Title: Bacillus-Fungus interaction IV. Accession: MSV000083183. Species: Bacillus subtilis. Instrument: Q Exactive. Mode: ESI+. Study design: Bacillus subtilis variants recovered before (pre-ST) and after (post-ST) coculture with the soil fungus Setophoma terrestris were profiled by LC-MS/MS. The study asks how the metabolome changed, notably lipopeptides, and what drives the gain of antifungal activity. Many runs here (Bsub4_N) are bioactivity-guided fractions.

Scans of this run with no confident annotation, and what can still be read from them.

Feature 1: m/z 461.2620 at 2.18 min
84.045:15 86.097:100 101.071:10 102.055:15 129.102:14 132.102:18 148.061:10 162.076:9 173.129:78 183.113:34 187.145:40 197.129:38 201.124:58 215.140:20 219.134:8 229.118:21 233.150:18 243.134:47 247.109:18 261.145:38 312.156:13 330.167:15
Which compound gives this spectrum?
Likely formula C20H36N4O8 ([M+H]+, ion C20H37N4O8+). A better scan would help confirm this.

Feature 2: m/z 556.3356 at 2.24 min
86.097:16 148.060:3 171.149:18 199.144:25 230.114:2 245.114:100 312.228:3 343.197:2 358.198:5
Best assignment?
Fragments: 245.114 C10H17N2O5+, 199.144 C10H19N2O2+, 171.149 C9H19N2O+, 86.097 C5H12N+. Likely formula C26H45N5O8 ([M+H]+, ion C26H46N5O8+).

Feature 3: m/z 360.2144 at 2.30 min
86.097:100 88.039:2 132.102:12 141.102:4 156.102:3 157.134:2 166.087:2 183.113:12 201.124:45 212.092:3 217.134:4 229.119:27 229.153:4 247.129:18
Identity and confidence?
Fragments: 201.124 C9H17N2O3+, 86.097 C5H12N+. [M+H]+ of C16H29N3O6; a weak lead is Leu-Asp-Ile, CCC(C)C(NC(=O)C(CC(=O)O)NC(=O)C(N)CC(C)C)C(=O)O or something close to it.
Possible structures for C16H29N3O6 [M+H]+ (probability): Ile-Asp-Ile, CCC(C)C(N)C(=O)NC(CC(=O)O)C(=O)NC(C(=O)O)C(C)CC (13%); Leu-Asp-Ile, CCC(C)C(NC(=O)C(CC(=O)O)NC(=O)C(N)CC(C)C)C(=O)O (8%); Ile-Asp-Leu, CCC(C)C(N)C(=O)NC(CC(=O)O)C(=O)NC(CC(C)C)C(=O)O (6%); Leu-Asp-Leu, CC(C)CC(N)C(=O)NC(CC(=O)O)C(=O)NC(CC(C)C)C(=O)O (6%); something else (67%)

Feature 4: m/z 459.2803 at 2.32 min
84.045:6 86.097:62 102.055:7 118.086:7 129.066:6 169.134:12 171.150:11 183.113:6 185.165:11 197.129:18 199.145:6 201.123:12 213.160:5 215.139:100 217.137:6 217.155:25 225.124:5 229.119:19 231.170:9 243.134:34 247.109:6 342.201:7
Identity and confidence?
Main product ions: 243.134 C11H19N2O4+, 215.139 C10H19N2O3+, 86.097 C5H12N+. Likely formula C21H38N4O7 ([M+H]+, ion C21H39N4O7+).

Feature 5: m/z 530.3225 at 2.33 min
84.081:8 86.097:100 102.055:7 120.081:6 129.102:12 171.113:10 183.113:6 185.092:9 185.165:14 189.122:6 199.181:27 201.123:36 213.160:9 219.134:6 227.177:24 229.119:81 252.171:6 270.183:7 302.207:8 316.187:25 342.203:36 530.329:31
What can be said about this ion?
Likely formula C24H43N5O8 ([M+H]+, ion C24H44N5O8+). Likely class: Polypeptides. A better scan would help confirm this.

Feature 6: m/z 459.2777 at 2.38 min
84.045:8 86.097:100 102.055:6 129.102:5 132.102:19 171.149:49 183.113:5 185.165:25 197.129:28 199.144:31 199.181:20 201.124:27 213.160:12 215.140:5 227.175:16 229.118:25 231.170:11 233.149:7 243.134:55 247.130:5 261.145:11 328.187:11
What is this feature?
By mass alone: 102.055 C4H8NO2+, 86.097 C5H12N+, 84.045 C4H6NO+. Possible markers: 86.097 (leucine or isoleucine immonium).

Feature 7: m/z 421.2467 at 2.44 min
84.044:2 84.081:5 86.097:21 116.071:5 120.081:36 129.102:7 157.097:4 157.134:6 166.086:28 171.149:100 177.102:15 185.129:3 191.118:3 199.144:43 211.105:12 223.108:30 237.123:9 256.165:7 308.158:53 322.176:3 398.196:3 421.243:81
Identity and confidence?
Fragments: 199.144 C10H19N2O2+, 171.149 C9H19N2O+, 120.081 C8H10N+. Likely formula C21H32N4O5 ([M+H]+, ion C21H33N4O5+). Likely class: Polypeptides.
Possible structures for C21H32N4O5 [M+H]+ (probability): CC(C)C(N)C(=O)NC(C(=O)NCC(=O)NC(Cc1ccccc1)C(=O)O)C(C)C (in silico) (12%); something else (88%)

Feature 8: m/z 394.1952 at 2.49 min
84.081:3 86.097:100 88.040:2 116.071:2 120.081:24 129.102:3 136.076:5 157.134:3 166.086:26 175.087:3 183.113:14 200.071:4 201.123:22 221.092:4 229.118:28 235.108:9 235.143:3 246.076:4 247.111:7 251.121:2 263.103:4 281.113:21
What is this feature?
Main product ions: 229.118 C10H17N2O4+, 166.086 C9H12NO2+, 120.081 C8H10N+, 86.097 C5H12N+. Likely formula C19H27N3O6 ([M+H]+, ion C19H28N3O6+).
Possible structures for C19H27N3O6 [M+H]+ (probability): Ile-Asp-Phe, CCC(C)C(N)C(=O)NC(CC(=O)O)C(=O)NC(Cc1ccccc1)C(=O)O (30%); Leu-Asp-Phe, CC(C)CC(N)C(=O)NC(CC(=O)O)C(=O)NC(Cc1ccccc1)C(=O)O (12%); something else (58%)

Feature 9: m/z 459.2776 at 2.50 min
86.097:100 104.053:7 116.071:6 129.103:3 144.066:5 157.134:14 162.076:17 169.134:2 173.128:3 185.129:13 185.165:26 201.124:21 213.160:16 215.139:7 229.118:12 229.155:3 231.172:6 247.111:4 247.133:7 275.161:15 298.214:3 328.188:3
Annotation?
By mass alone: 116.071 C5H10NO2+, 86.097 C5H12N+. Possible markers: 86.097 (leucine or isoleucine immonium).

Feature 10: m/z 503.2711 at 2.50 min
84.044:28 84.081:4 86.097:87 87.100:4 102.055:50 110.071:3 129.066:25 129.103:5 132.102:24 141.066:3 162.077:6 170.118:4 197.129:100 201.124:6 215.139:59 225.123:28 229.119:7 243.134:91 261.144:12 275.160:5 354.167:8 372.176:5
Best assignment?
Fragments: 243.134 C11H19N2O4+, 197.129 C10H17N2O2+, 86.097 C5H12N+. [M+H]+ of C22H38N4O9; a weak lead is CC(C)CC(N)C(=O)NC(CCC(=O)O)C(=O)NC(CCC(=O)O)C(=O)NC(CC(C)C)C(=O)O or something close to it. Likely class: Polypeptides.
Possible structures for C22H38N4O9 [M+H]+ (probability): CC(C)CC(N)C(=O)NC(CCC(=O)O)C(=O)NC(CCC(=O)O)C(=O)NC(CC(C)C)C(=O)O (34%); something else (66%)

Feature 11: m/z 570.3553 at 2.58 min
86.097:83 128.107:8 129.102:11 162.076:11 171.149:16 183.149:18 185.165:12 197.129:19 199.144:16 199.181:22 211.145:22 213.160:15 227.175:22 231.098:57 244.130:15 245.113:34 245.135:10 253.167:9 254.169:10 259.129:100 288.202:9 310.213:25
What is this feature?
Candidate ion formulas, none certain: C32H48N3O6+ (score 0.08, explains 93%). By mass alone: 86.097 C5H12N+. Possible markers: 86.097 (leucine or isoleucine immonium).

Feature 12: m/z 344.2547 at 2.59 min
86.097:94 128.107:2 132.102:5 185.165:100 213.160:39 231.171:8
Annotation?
[M+H]+ of C17H33N3O4; a weak lead is Val-Leu-Ile, CCC(C)C(NC(=O)C(CC(C)C)NC(=O)C(N)C(C)C)C(=O)O or something close to it. Likely class: Polypeptides.

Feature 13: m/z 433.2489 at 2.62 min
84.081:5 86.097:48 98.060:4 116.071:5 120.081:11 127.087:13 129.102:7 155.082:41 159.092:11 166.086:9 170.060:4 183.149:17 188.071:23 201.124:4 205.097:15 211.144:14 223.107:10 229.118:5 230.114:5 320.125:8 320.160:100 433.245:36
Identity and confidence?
By mass alone: 159.092 C10H11N2+, 120.081 C8H10N+, 86.097 C5H12N+. Possible markers: 86.097 (leucine or isoleucine immonium).

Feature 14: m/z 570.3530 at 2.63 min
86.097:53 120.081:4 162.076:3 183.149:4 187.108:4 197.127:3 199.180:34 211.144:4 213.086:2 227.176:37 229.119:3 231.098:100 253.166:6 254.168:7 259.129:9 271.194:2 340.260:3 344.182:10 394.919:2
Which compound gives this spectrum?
Peaks explained: 231.098 C9H15N2O5+, 86.097 C5H12N+. Ion formula probably C27H48N5O8+.

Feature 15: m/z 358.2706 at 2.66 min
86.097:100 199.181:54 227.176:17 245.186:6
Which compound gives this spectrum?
Main product ions: 199.181 C11H23N2O+, 86.097 C5H12N+. Likely formula C18H35N3O4 ([M+H]+, ion C18H36N3O4+).
Possible structures for C18H35N3O4 [M+H]+ (probability): Leu-leu-leu, CC(C)CC(N)C(=O)NC(CC(C)C)C(=O)NC(CC(C)C)C(=O)O (15%); Ile-Ile-Ile, CCC(C)C(N)C(=O)NC(C(=O)NC(C(=O)O)C(C)CC)C(C)CC (4%); something else (81%)

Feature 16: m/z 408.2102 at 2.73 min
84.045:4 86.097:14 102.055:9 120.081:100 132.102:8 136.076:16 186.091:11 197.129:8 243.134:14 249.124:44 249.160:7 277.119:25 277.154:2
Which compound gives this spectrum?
Peaks explained: 277.119 C14H17N2O4+, 249.124 C13H17N2O3+, 120.081 C8H10N+. Likely formula C20H29N3O6 ([M+H]+, ion C20H30N3O6+). Likely class: Polypeptides.
Possible structures for C20H29N3O6 [M+H]+ (probability): Phe-Glu-Leu, CC(C)CC(NC(=O)C(CCC(=O)O)NC(=O)C(N)Cc1ccccc1)C(=O)O (30%); Phe-Glu-Ile, CCC(C)C(NC(=O)C(CCC(=O)O)NC(=O)C(N)Cc1ccccc1)C(=O)O (14%); something else (56%)

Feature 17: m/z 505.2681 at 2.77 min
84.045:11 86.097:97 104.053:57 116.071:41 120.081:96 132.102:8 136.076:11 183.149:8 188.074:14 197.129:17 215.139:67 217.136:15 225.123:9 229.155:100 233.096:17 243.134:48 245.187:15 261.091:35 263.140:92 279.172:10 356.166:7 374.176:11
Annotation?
Peaks explained: 229.155 C11H21N2O3+, 86.097 C5H12N+. Ion formula probably C25H37N4O7+.

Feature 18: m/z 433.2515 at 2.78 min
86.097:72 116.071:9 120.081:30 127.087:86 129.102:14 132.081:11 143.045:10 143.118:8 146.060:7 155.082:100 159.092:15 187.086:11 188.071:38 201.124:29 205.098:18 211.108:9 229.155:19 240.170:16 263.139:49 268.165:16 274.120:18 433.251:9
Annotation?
By mass alone: 159.092 C10H11N2+, 132.081 C9H10N+, 120.081 C8H10N+, 116.071 C5H10NO2+, 86.097 C5H12N+. Possible markers: 159.092 (tryptophan immonium), 120.081 (phenylalanine immonium), 86.097 (leucine or isoleucine immonium).

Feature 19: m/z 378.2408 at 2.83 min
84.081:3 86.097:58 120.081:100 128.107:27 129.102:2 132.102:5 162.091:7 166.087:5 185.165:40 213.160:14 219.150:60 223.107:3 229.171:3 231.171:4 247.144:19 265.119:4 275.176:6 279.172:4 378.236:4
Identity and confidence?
[M+H]+ of C20H31N3O4; a weak lead is Val-Leu-Phe, CC(C)CC(NC(=O)C(N)C(C)C)C(=O)NC(Cc1ccccc1)C(=O)O or something close to it. Likely class: Polypeptides.

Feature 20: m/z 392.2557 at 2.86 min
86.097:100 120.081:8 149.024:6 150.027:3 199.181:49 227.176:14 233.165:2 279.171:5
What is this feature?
Fragment formulas: 227.176 C12H23N2O2+, 199.181 C11H23N2O+, 86.097 C5H12N+. [M+H]+ of C21H33N3O4; a weak lead is Leu-Leu-Phe, CC(C)CC(N)C(=O)NC(CC(C)C)C(=O)NC(Cc1ccccc1)C(=O)O or something close to it. Likely class: Polypeptides.
Possible structures for C21H33N3O4 [M+H]+ (probability): Leu-Leu-Phe, CC(C)CC(N)C(=O)NC(CC(C)C)C(=O)NC(Cc1ccccc1)C(=O)O (21%); Ile-Leu-Phe, CCC(C)C(N)C(=O)NC(CC(C)C)C(=O)NC(Cc1ccccc1)C(=O)O (5%); Leu-Ile-Phe, CCC(C)C(NC(=O)C(N)CC(C)C)C(=O)NC(Cc1ccccc1)C(=O)O (5%); Ile-Ile-Phe, CCC(C)C(N)C(=O)NC(C(=O)NC(Cc1ccccc1)C(=O)O)C(C)CC (4%); something else (65%)

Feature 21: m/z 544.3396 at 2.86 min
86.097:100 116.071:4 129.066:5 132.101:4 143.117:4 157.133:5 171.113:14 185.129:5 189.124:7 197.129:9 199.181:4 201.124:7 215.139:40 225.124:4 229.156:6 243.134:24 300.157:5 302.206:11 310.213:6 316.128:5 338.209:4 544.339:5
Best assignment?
By mass alone: 129.066 C5H9N2O2+, 86.097 C5H12N+. Possible markers: 86.097 (leucine or isoleucine immonium).

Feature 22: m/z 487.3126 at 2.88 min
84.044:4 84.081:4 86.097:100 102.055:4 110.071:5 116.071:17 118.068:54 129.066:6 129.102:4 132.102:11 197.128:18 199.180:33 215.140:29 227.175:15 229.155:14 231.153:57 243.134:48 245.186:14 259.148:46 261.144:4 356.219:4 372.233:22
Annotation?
Likely formula C23H42N4O7 ([M+H]+, ion C23H43N4O7+). A better scan would help confirm this.
